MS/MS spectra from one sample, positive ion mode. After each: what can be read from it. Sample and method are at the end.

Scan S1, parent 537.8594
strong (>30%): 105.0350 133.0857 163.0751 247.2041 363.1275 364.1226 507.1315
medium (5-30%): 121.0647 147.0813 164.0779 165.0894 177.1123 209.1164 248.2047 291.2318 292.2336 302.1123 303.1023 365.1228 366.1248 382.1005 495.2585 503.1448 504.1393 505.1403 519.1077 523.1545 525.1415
Fragments with one fitting formula: 133.0857 C6H13O3+, 121.0647 C8H9O+. Possible markers: 133.0857 (polyethylene glycol unit). Elutes at 7.1 min.

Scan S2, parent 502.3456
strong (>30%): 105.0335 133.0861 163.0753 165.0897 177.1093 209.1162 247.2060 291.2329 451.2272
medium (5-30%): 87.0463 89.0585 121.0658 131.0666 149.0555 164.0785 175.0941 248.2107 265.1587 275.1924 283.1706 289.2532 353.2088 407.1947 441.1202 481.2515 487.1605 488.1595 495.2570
Fragments with one fitting formula: 133.0861 C6H13O3+. Possible markers: 133.0861 (polyethylene glycol unit). Elutes at 7.1 min.

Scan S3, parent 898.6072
strong (>30%): 133.0849 [C6H13O3+] 177.1111 [C8H17O4+] 291.2308 [C19H31O2+] 881.5802 [C45H85O16+ loss of NH3] 898.6050 [precursor]
medium (5-30%): 89.0602 [C4H9O2+] 131.0685 175.0958 [C8H15O4+] 176.0951 209.1144 219.1198 221.1384 [C10H21O5+] 247.2026 255.1555 273.2153 292.2336 309.1852 [C21H25O2+] 335.2512 427.1054 [C15H23O14+] 882.5833
weak (<5%): 121.0624 239.1533 265.1610 317.2440 365.1345 366.1338 [C21H20NO5+] 485.2996 572.2390
[M+NH4]+ of C45H84O16; best candidate, uncertain: CCCCCCCCCc1ccc(OCCOCCOCCOCCOCCOCCOCCOCCOCCOCCOCCOCCOCCOCCOCCO)cc1. This scan alone may not settle the call. Elutes at 7.1 min.
Ranked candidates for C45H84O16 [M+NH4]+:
CCCCCCCCCc1ccc(OCCOCCOCCOCCOCCOCCOCCOCCOCCOCCOCCOCCOCCOCCOCCO)cc1, p=62%
other, p=38%

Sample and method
Species: Homo sapiens
Acquired on: maXis
Study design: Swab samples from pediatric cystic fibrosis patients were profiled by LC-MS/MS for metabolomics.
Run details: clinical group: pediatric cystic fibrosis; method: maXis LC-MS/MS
Project: Pediatric CF samples
Keywords: Cystic fibrosis, pediatric
